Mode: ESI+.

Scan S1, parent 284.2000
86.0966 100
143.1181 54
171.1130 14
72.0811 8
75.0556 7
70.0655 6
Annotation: By mass alone: 86.0966 C5H12N+, 75.0556 C2H7N2O+, 72.0811 C4H10N+, 70.0655 C4H8N+. No formula scored well. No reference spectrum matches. RT = 2.4 min

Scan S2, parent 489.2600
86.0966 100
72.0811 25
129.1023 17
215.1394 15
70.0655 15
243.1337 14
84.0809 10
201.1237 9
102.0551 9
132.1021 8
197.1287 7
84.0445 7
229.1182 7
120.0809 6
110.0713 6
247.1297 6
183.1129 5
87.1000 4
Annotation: Tentative formulas, best first: C26H37N2O7+ (score 0.59, explains 90%). Assuming C26H37N2O7+: main product ions: 247.1297 C10H19N2O5+, 243.1337 C11H19N2O4+, 229.1182 C10H17N2O4+, 215.1394 C10H19N2O3+, 201.1237 C9H17N2O3+, 197.1287 C10H17N2O2+, 183.1129 C9H15N2O2+, 132.1021 C6H14NO2+, 120.0809 C8H10N+, 102.0551 C4H8NO2+, 86.0966 C5H12N+, 84.0809 C5H10N+, 84.0445 C4H6NO+, 72.0811 C4H10N+, 70.0655 C4H8N+. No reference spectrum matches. RT = 2.5 min

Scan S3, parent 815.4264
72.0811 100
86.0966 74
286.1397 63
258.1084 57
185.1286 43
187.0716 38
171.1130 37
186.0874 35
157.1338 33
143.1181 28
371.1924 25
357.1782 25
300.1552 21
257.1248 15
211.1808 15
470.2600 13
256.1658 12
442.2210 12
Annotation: By mass alone: 171.1130 C8H15N2O2+, 157.1338 C8H17N2O+, 143.1181 C7H15N2O+, 86.0966 C5H12N+, 72.0811 C4H10N+. No formula scored well. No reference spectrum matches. RT = 2.5 min

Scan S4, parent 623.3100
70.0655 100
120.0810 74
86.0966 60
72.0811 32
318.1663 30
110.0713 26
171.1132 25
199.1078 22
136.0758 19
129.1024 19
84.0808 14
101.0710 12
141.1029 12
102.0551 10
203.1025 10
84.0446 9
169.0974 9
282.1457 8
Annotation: By mass alone: 171.1132 C8H15N2O2+, 169.0974 C8H13N2O2+, 141.1029 C7H13N2O+, 136.0758 C8H10NO+, 120.0810 C8H10N+, 110.0713 C5H8N3+, 102.0551 C4H8NO2+, 101.0710 C4H9N2O+, 86.0966 C5H12N+, 84.0808 C5H10N+, 84.0446 C4H6NO+, 72.0811 C4H10N+, 70.0655 C4H8N+. No formula scored well. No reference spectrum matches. RT = 2.5 min

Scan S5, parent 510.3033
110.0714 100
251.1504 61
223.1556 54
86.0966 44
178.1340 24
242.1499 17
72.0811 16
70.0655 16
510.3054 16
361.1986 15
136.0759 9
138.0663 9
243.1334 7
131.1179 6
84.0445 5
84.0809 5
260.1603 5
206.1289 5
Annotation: Likely formula C23H39N7O6 ([M+H]+, ion C23H40N7O6+). (p = 0.76). RT = 2.4 min.
Fragment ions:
- m/z 70.0655 C4H8N+
- m/z 72.0811 C4H10N+
- m/z 84.0445 C4H6NO+
- m/z 84.0809 C5H10N+
- m/z 86.0966 C5H12N+
- m/z 110.0714 C5H8N3+
- m/z 131.1179 C6H15N2O+
- m/z 136.0759 C8H10NO+
- m/z 138.0663 C6H8N3O+
- m/z 178.1340 C10H16N3+
- m/z 206.1289 C11H16N3O+
- m/z 223.1556 C11H19N4O+
- m/z 242.1499 C11H20N3O3+
- m/z 260.1603 C11H22N3O4+
- m/z 361.1986 C17H25N6O3+
- m/z 510.3054 C23H40N7O6+ precursor

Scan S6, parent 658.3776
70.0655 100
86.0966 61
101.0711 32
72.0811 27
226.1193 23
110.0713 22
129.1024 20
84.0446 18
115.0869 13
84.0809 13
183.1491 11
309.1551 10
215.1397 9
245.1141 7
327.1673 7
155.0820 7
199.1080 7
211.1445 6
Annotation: By mass alone: 155.0820 C7H11N2O2+, 115.0869 C5H11N2O+, 110.0713 C5H8N3+, 101.0711 C4H9N2O+, 86.0966 C5H12N+, 84.0809 C5H10N+, 84.0446 C4H6NO+, 72.0811 C4H10N+, 70.0655 C4H8N+. No formula scored well. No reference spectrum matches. RT = 2.5 min

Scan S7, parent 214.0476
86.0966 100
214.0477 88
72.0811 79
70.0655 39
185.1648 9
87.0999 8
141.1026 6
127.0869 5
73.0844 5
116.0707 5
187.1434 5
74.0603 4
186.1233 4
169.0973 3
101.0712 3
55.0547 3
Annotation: Tentative composition C10H9NNaO3+. The call may need more than this one scan. Much of the strong signal is not assigned to this ion. RT = 2.3 min

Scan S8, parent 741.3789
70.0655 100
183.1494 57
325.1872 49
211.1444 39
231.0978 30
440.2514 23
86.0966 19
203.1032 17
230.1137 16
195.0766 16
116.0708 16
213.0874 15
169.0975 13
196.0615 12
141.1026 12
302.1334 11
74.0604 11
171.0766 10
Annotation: Likely formula C32H52N8O12 ([M+H]+, ion C32H53N8O12+). (p = 0.71). RT = 2.4 min.
Fragment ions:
- m/z 70.0655 C4H8N+
- m/z 74.0604 C3H8NO+
- m/z 86.0966 C5H12N+
- m/z 116.0708 C5H10NO2+
- m/z 141.1026 C7H13N2O+
- m/z 169.0975 C8H13N2O2+
- m/z 171.0766 C7H11N2O3+
- m/z 183.1494 C10H19N2O+
- m/z 195.0766 C9H11N2O3+
- m/z 203.1032 C8H15N2O4+
- m/z 211.1444 C11H19N2O2+
- m/z 213.0874 C9H13N2O4+
- m/z 230.1137 C9H16N3O4+
- m/z 231.0978 C9H15N2O5+
Structure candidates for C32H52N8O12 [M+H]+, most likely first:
- CC(C)CC(NC(=O)C1CCCN1C(=O)C(C)NC(=O)C(CCC(=O)O)NC(=O)C(N)C(C)O)C(=O)NC(CC(N)=O)C(=O)N1CCCC1C(=O)O (in silico), p=0.12
- something else, p=0.88

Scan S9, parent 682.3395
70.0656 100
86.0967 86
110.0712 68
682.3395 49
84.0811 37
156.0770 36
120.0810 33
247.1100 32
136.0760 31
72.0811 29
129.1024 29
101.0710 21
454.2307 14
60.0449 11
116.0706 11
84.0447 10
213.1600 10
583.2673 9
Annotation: Likely formula C28H49N7O11 ([M+Na]+, ion C28H49N7NaO11+). Class: Carboxylic acids and derivatives. This ion alone may not settle the call. (p = 0.89). RT = 2.3 min.
Fragment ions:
- m/z 60.0449 C2H6NO+
- m/z 70.0656 C4H8N+
- m/z 72.0811 C4H10N+
- m/z 84.0447 C4H6NO+
- m/z 84.0811 C5H10N+
- m/z 86.0967 C5H12N+
- m/z 101.0710 C4H9N2O+
- m/z 110.0712 C5H8N3+
- m/z 116.0706 C5H10NO2+
- m/z 120.0810 C8H10N+
- m/z 136.0760 C8H10NO+
- m/z 156.0770 C6H10N3O2+
- m/z 213.1600 C11H21N2O2+
- m/z 247.1100 C16H16NaO+
- m/z 682.3395 C28H49N7NaO11+ precursor

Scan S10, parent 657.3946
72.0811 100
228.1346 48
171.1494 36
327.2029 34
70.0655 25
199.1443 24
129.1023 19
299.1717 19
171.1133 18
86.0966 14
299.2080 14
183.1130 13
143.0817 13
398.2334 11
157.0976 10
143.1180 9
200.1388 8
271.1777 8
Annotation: By mass alone: 171.1494 C9H19N2O+, 171.1133 C8H15N2O2+, 157.0976 C7H13N2O2+, 143.1180 C7H15N2O+, 143.0817 C6H11N2O2+, 86.0966 C5H12N+, 72.0811 C4H10N+, 70.0655 C4H8N+. No formula scored well. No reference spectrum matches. RT = 2.3 min

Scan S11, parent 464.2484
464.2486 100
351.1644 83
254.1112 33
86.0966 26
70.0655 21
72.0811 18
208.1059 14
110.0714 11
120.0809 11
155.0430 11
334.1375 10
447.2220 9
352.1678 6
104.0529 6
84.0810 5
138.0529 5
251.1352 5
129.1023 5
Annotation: Tentative composition C20H35N5NaO6+. (p = 0.58). RT = 2.5 min.
Fragment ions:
- m/z 70.0655 C4H8N+
- m/z 72.0811 C4H10N+
- m/z 84.0810 C5H10N+
- m/z 86.0966 C5H12N+
- m/z 110.0714 C5H8N3+
- m/z 120.0809 C8H10N+
- m/z 138.0529 C5H9NNaO2+
- m/z 155.0430 C4H8N2NaO3+
- m/z 208.1059 C8H15N3NaO2+
- m/z 251.1352 C8H19N4O5+
- m/z 254.1112 C9H17N3NaO4+
- m/z 334.1375 C14H21N3NaO5+
- m/z 351.1644 C14H24N4NaO5+
- m/z 447.2220 C20H32N4NaO6+ (NH3 lost)
- m/z 464.2486 C20H35N5NaO6+ precursor

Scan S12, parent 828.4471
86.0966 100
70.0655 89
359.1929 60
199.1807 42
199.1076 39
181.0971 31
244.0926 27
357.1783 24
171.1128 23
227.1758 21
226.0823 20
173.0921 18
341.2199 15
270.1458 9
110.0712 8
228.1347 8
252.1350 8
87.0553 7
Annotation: Likely formula C36H61N9O13 ([M+H]+, ion C36H62N9O13+). Class: Polypeptides. (p = 0.71). RT = 2.4 min.
Fragment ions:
- m/z 70.0655 C4H8N+
- m/z 86.0966 C5H12N+
- m/z 87.0553 C3H7N2O+
- m/z 110.0712 C5H8N3+
- m/z 171.1128 C8H15N2O2+
- m/z 173.0921 C7H13N2O3+
- m/z 181.0971 C9H13N2O2+
- m/z 199.1076 C9H15N2O3+
- m/z 199.1807 C11H23N2O+
- m/z 226.0823 C9H12N3O4+
- m/z 227.1758 C12H23N2O2+
- m/z 228.1347 C10H18N3O3+
- m/z 244.0926 C9H14N3O5+
- m/z 252.1350 C12H18N3O3+

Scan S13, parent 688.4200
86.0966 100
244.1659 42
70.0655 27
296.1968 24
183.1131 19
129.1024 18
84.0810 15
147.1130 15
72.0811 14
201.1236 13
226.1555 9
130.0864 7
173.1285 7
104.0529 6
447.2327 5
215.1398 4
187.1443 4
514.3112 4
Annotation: By mass alone: 147.1130 C6H15N2O2+, 130.0864 C6H12NO2+, 86.0966 C5H12N+, 84.0810 C5H10N+, 72.0811 C4H10N+, 70.0655 C4H8N+. No formula scored well. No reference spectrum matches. RT = 2.4 min

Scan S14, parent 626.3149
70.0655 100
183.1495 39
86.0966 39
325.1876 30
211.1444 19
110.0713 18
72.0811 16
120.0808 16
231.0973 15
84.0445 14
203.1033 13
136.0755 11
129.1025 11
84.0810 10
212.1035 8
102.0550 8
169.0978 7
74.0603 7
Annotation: Tentative composition C27H44N7O10+. This ion alone may not settle the call. (p = 0.62). RT = 2.4 min.
Fragment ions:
- m/z 70.0655 C4H8N+
- m/z 72.0811 C4H10N+
- m/z 74.0603 C3H8NO+
- m/z 84.0445 C4H6NO+
- m/z 84.0810 C5H10N+
- m/z 86.0966 C5H12N+
- m/z 102.0550 C4H8NO2+
- m/z 110.0713 C5H8N3+
- m/z 120.0808 C8H10N+
- m/z 136.0755 C8H10NO+
- m/z 169.0978 C8H13N2O2+
- m/z 183.1495 C10H19N2O+
- m/z 211.1444 C11H19N2O2+
- m/z 212.1035 C9H14N3O3+
- m/z 231.0973 C9H15N2O5+

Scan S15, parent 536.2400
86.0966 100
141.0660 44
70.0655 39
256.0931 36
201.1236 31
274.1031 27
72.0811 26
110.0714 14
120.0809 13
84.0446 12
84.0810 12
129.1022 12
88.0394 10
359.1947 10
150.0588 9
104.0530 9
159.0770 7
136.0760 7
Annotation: Likely formula C21H37N5O9S ([M+H]+, ion C21H38N5O9S+). (p = 0.82). RT = 2.3 min.
Fragment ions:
- m/z 70.0655 C4H8N+
- m/z 72.0811 C4H10N+
- m/z 84.0446 C4H6NO+
- m/z 84.0810 C5H10N+
- m/z 86.0966 C5H12N+
- m/z 88.0394 C3H6NO2+
- m/z 104.0530 C4H10NS+
- m/z 110.0714 C5H8N3+
- m/z 120.0809 C8H10N+
- m/z 136.0760 C8H10NO+
- m/z 141.0660 C6H9N2O2+
- m/z 150.0588 C5H12NO2S+
- m/z 159.0770 C6H11N2O3+
- m/z 201.1236 C9H17N2O3+
- m/z 256.0931 C10H14N3O5+
- m/z 274.1031 C10H16N3O6+
Structure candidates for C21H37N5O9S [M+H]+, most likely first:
- CCC(C)C(NC(=O)C(CC(=O)O)NC(=O)C(NC(=O)CN)C(C)O)C(=O)NC(CCSC)C(=O)O (in silico), p=0.16
- something else, p=0.84

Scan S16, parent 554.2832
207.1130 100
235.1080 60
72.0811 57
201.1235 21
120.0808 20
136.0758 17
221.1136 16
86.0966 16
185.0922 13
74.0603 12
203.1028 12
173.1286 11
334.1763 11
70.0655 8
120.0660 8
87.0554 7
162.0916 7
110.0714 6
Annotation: Tentative composition C25H40N5O9+. (p = 0.58). RT = 2.4 min.
Fragment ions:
- m/z 70.0655 C4H8N+
- m/z 72.0811 C4H10N+
- m/z 74.0603 C3H8NO+
- m/z 86.0966 C5H12N+
- m/z 87.0554 C3H7N2O+
- m/z 110.0714 C5H8N3+
- m/z 120.0660 C4H10NO3+
- m/z 120.0808 C8H10N+
- m/z 136.0758 C8H10NO+
- m/z 162.0916 C10H12NO+
- m/z 173.1286 C8H17N2O2+
- m/z 185.0922 C8H13N2O3+
- m/z 201.1235 C9H17N2O3+
- m/z 203.1028 C8H15N2O4+
- m/z 207.1130 C11H15N2O2+
- m/z 221.1136 C8H17N2O5+
- m/z 235.1080 C12H15N2O3+
- m/z 334.1763 C17H24N3O4+

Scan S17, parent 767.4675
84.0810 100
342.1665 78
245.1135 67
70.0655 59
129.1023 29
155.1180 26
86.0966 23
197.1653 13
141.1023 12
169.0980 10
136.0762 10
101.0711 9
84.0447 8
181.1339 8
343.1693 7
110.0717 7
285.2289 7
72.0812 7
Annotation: Likely formula C36H62N8O10 ([M+H]+, ion C36H63N8O10+). (p = 0.77). RT = 2.4 min.
Fragment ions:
- m/z 70.0655 C4H8N+
- m/z 72.0812 C4H10N+
- m/z 84.0447 C4H6NO+
- m/z 84.0810 C5H10N+
- m/z 86.0966 C5H12N+
- m/z 101.0711 C4H9N2O+
- m/z 110.0717 C5H8N3+
- m/z 136.0762 C8H10NO+
- m/z 141.1023 C7H13N2O+
- m/z 155.1180 C8H15N2O+
- m/z 169.0980 C8H13N2O2+
- m/z 181.1339 C10H17N2O+
- m/z 197.1653 C11H21N2O+
- m/z 245.1135 C10H17N2O5+
- m/z 285.2289 C14H29N4O2+

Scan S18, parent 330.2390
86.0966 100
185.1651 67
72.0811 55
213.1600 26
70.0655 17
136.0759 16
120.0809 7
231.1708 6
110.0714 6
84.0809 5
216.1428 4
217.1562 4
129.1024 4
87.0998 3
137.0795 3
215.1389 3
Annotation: Likely formula C16H31N3O4 ([M+H]+, ion C16H32N3O4+). Class: Polypeptides. (p = 1.00). RT = 2.4 min.
Fragment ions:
- m/z 70.0655 C4H8N+
- m/z 72.0811 C4H10N+
- m/z 84.0809 C5H10N+
- m/z 86.0966 C5H12N+
- m/z 110.0714 C5H8N3+
- m/z 120.0809 C8H10N+
- m/z 136.0759 C8H10NO+
- m/z 185.1651 C10H21N2O+
- m/z 213.1600 C11H21N2O2+
- m/z 231.1708 C11H23N2O3+ (C5H9NO lost)
Structure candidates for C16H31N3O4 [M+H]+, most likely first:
- Leu-Val-Val, CC(C)CC(N)C(=O)NC(C(=O)NC(C(=O)O)C(C)C)C(C)C, p=0.11
- Ile-Val-Val, CCC(C)C(N)C(=O)NC(C(=O)NC(C(=O)O)C(C)C)C(C)C, p=0.05
- Val-Ile-Val, CCC(C)C(NC(=O)C(N)C(C)C)C(=O)NC(C(=O)O)C(C)C, p=0.05
- Val-Leu-Val, CC(C)CC(NC(=O)C(N)C(C)C)C(=O)NC(C(=O)O)C(C)C, p=0.03
- something else, p=0.76

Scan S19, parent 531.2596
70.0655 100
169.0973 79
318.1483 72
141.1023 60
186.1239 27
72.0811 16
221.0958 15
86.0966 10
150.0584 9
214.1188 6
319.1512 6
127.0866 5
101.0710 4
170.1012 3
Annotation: Tentative composition C22H39N6O7S+. (p = 0.70). RT = 2.3 min.
Fragment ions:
- m/z 70.0655 C4H8N+
- m/z 72.0811 C4H10N+
- m/z 86.0966 C5H12N+
- m/z 127.0866 C6H11N2O+
- m/z 141.1023 C7H13N2O+
- m/z 150.0584 C5H12NO2S+
- m/z 169.0973 C8H13N2O2+
- m/z 186.1239 C8H16N3O2+
- m/z 214.1188 C9H16N3O3+
Structure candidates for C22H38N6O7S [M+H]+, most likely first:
- CSCCC(NC(=O)C(C)NC(=O)C1CCCN1C(=O)C(NC(=O)C(N)CC(N)=O)C(C)C)C(=O)O (in silico), p=0.17
- something else, p=0.83

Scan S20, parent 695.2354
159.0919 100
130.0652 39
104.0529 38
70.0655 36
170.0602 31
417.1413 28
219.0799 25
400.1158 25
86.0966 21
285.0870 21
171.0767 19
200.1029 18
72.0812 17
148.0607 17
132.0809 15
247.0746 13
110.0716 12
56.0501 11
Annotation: Likely formula C29H38N6O12S ([M+H]+, ion C29H39N6O12S+). (p = 0.90). RT = 2.5 min.
Fragment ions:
- m/z 56.0501 C3H6N+
- m/z 70.0655 C4H8N+
- m/z 72.0812 C4H10N+
- m/z 86.0966 C5H12N+
- m/z 104.0529 C4H10NS+
- m/z 110.0716 C5H8N3+
- m/z 130.0652 C9H8N+
- m/z 132.0809 C9H10N+
- m/z 148.0607 C5H10NO4+
- m/z 159.0919 C10H11N2+
- m/z 171.0767 C7H11N2O3+
- m/z 200.1029 C8H14N3O3+
- m/z 247.0746 C9H15N2O4S+
Structure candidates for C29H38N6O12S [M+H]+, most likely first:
- CSCCC(NC(=O)C(CC(=O)O)NC(=O)C(CC(=O)O)NC(=O)C(N)Cc1c[nH]c2ccccc12)C(=O)NC(CCC(=O)O)C(=O)O (in silico), p=0.23
- something else, p=0.77

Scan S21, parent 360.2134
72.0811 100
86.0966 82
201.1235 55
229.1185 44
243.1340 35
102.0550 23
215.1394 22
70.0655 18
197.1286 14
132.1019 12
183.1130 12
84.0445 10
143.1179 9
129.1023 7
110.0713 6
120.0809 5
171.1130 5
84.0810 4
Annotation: Likely formula C16H29N3O6 ([M+H]+, ion C16H30N3O6+). (p = 0.99). RT = 2.3 min.
Fragment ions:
- m/z 70.0655 C4H8N+
- m/z 72.0811 C4H10N+
- m/z 84.0445 C4H6NO+
- m/z 84.0810 C5H10N+
- m/z 86.0966 C5H12N+
- m/z 102.0550 C4H8NO2+
- m/z 110.0713 C5H8N3+
- m/z 120.0809 C8H10N+
- m/z 132.1019 C6H14NO2+
- m/z 143.1179 C7H15N2O+
- m/z 171.1130 C8H15N2O2+
- m/z 183.1130 C9H15N2O2+
- m/z 197.1286 C10H17N2O2+
- m/z 201.1235 C9H17N2O3+
- m/z 215.1394 C10H19N2O3+
- m/z 229.1185 C10H17N2O4+
- m/z 243.1340 C11H19N2O4+
Structure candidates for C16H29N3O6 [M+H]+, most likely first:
- Val-Glu-Ile, CCC(C)C(NC(=O)C(CCC(=O)O)NC(=O)C(N)C(C)C)C(=O)O, p=0.07
- Glu-Val-Ile, CCC(C)C(NC(=O)C(NC(=O)C(N)CCC(=O)O)C(C)C)C(=O)O, p=0.03
- something else, p=0.90

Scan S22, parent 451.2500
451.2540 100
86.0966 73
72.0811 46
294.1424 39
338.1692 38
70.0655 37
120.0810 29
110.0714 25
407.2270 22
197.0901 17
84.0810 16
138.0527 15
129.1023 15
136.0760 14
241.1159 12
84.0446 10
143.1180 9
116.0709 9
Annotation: Tentative composition C20H36N4NaO6+. (p = 0.69). RT = 2.5 min.
Fragment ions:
- m/z 70.0655 C4H8N+
- m/z 72.0811 C4H10N+
- m/z 84.0446 C4H6NO+
- m/z 84.0810 C5H10N+
- m/z 86.0966 C5H12N+
- m/z 110.0714 C5H8N3+
- m/z 116.0709 C5H10NO2+
- m/z 120.0810 C8H10N+
- m/z 136.0760 C8H10NO+
- m/z 138.0527 C5H9NNaO2+
- m/z 143.1180 C7H15N2O+
- m/z 197.0901 C7H14N2NaO3+
- m/z 241.1159 C9H18N2NaO4+
- m/z 294.1424 C12H21N3NaO4+
- m/z 338.1692 C14H25N3NaO5+
- m/z 407.2270 C18H32N4NaO5+ (C2H4O lost)
- m/z 451.2540 C20H36N4NaO6+ precursor

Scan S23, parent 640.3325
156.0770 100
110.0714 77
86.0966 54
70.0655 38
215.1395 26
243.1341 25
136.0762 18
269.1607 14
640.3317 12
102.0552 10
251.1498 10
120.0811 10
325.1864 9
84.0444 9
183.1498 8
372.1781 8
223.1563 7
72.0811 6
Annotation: Tentative composition C28H46N7O10+. This scan alone may not settle the call. (p = 0.73). RT = 2.3 min.
Fragment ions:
- m/z 70.0655 C4H8N+
- m/z 72.0811 C4H10N+
- m/z 84.0444 C4H6NO+
- m/z 86.0966 C5H12N+
- m/z 102.0552 C4H8NO2+
- m/z 110.0714 C5H8N3+
- m/z 120.0811 C8H10N+
- m/z 136.0762 C8H10NO+
- m/z 156.0770 C6H10N3O2+
- m/z 183.1498 C10H19N2O+
- m/z 215.1395 C10H19N2O3+
- m/z 223.1563 C11H19N4O+
- m/z 243.1341 C11H19N2O4+
- m/z 640.3317 C28H46N7O10+ precursor

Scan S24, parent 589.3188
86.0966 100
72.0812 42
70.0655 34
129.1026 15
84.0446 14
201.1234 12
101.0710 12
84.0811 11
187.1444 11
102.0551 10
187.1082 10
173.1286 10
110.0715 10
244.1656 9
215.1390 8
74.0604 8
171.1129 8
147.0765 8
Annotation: By mass alone: 173.1286 C8H17N2O2+, 147.0765 C5H11N2O3+, 110.0715 C5H8N3+, 102.0551 C4H8NO2+, 101.0710 C4H9N2O+, 86.0966 C5H12N+, 84.0811 C5H10N+, 84.0446 C4H6NO+, 74.0604 C3H8NO+, 72.0812 C4H10N+, 70.0655 C4H8N+. Tentative formulas, best first: C25H45N6O10+ (score 0.24, explains 100%). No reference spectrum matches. RT = 2.4 min

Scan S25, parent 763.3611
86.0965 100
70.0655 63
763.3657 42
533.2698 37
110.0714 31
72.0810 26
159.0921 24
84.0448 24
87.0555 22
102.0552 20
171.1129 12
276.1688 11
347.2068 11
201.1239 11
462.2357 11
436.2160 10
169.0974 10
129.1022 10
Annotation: By mass alone: 171.1129 C8H15N2O2+, 169.0974 C8H13N2O2+, 159.0921 C10H11N2+, 110.0714 C5H8N3+, 102.0552 C4H8NO2+, 87.0555 C3H7N2O+, 86.0965 C5H12N+, 84.0448 C4H6NO+, 72.0810 C4H10N+, 70.0655 C4H8N+. No formula scored well. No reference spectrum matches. RT = 2.4 min

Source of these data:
Species: Mus musculus
Mass spectrometer: Q Exactive
Study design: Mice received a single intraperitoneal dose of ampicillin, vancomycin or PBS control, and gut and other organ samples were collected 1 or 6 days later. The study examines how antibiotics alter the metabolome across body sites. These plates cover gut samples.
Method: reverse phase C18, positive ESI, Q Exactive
Material: colon
Extract: methanol-water (1:1)
Dataset: ABX 3D Mouse Plates 1-16
MassIVE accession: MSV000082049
